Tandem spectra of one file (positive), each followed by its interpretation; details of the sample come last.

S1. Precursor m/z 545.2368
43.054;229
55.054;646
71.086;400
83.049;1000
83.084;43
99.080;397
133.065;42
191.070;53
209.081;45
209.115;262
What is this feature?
[M+Na]+ of C27H38O10; best candidate, uncertain: Neohelmanthicin C, CC=C(C)C(=O)OC(c1cc(OC)c2c(c1)OCO2)C(C)OC(=O)C(C)(O)C(C)OC(=O)CCCCC. Retention 3.7 min.
Possible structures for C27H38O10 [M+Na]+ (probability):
- Neohelmanthicin C, CC=C(C)C(=O)OC(c1cc(OC)c2c(c1)OCO2)C(C)OC(=O)C(C)(O)C(C)OC(=O)CCCCC (58%)
- not listed (42%)
Peaks:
- m/z 43.054 C3H7+
- m/z 55.054 C4H7+
- m/z 71.086 C5H11+
- m/z 83.049 C5H7O+
- m/z 99.080 C6H11O+
- m/z 133.065 C9H9O+
- m/z 191.070 C11H11O3+
- m/z 209.081 C11H13O4+
- m/z 209.115 C10H18NaO3+

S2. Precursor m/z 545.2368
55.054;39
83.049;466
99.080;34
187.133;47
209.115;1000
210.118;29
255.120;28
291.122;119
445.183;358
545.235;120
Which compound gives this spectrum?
Likely Neohelmanthicin C, CC=C(C)C(=O)OC(c1cc(OC)c2c(c1)OCO2)C(C)OC(=O)C(C)(O)C(C)OC(=O)CCCCC (C27H38O10, [M+Na]+). Class: Benzodioxoles. Retention 3.8 min.
Possible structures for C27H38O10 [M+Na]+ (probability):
- Neohelmanthicin C, CC=C(C)C(=O)OC(c1cc(OC)c2c(c1)OCO2)C(C)OC(=O)C(C)(O)C(C)OC(=O)CCCCC (73%)
- not listed (27%)
Peaks:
- m/z 83.049 C5H7O+ (*C(=O)C(C)=CC)
- m/z 187.133 C10H19O3+ (*C(C)(O)C(C)OC(=O)CCCCC)
- m/z 209.115 C10H18NaO3+
- m/z 291.122 C16H19O5+ (*C(C)C(OC(=O)C(C)=CC)c1cc(OC)c2c(c1)OCO2)
- m/z 545.235 C27H38NaO10+ (precursor)

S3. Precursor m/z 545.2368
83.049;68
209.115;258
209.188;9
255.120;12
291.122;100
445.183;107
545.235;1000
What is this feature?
Likely Neohelmanthicin C, CC=C(C)C(=O)OC(c1cc(OC)c2c(c1)OCO2)C(C)OC(=O)C(C)(O)C(C)OC(=O)CCCCC (C27H38O10, [M+Na]+). Class: Benzodioxoles. Retention 3.8 min.
Possible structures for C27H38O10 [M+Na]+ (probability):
- Neohelmanthicin C, CC=C(C)C(=O)OC(c1cc(OC)c2c(c1)OCO2)C(C)OC(=O)C(C)(O)C(C)OC(=O)CCCCC (73%)
- not listed (27%)
Peaks:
- m/z 83.049 C5H7O+ (*C(=O)C(C)=CC)
- m/z 209.115 C10H18NaO3+
- m/z 291.122 C16H19O5+ (*C(C)C(OC(=O)C(C)=CC)c1cc(OC)c2c(c1)OCO2)
- m/z 545.235 C27H38NaO10+ (precursor)

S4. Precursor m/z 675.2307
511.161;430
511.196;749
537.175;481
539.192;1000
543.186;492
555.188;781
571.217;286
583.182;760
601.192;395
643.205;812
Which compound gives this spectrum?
Tentative formulas, best first: C33H39O15+ (score 0.26, explains 100%). Precursor loses CH4O to 643.205, C5H8O4 to 543.186. Retention 3.8 min.

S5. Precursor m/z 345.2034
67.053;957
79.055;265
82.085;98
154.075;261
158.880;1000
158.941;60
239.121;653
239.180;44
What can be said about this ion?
Ion formula probably C19H30NaO4+. A better scan would help confirm this. Much of the strong signal is not assigned to this ion. Retention 3.8 min.

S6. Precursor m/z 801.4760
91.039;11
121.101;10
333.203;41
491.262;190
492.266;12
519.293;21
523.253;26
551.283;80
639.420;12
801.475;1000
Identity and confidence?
By mass alone: 121.101 C9H13+, 91.039 C3H7O3+. Retention 3.9 min.

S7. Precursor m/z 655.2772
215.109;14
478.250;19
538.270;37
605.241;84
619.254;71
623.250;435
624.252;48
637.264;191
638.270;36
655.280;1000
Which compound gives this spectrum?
Ion formula probably C36H39N4O8+. Retention 3.9 min.
Peaks:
- m/z 538.270 C33H36N3O4+
- m/z 605.241 C35H33N4O6+ loss of CH6O2
- m/z 619.254 C36H35N4O6+ loss of 2 H2O
- m/z 623.250 C35H35N4O7+ loss of CH4O
- m/z 637.264 C36H37N4O7+ loss of H2O
- m/z 655.280 C36H39N4O8+ (precursor)

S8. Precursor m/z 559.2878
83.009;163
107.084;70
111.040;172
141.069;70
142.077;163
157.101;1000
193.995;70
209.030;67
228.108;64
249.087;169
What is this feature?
By mass alone: 157.101 C12H13+, 141.069 C11H9+. Retention 3.9 min.

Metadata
Organism or sample type: Thapsia garganica
Preparation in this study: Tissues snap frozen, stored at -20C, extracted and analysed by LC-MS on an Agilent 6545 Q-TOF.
Data set: Thapsia Chemical Defense
Accession: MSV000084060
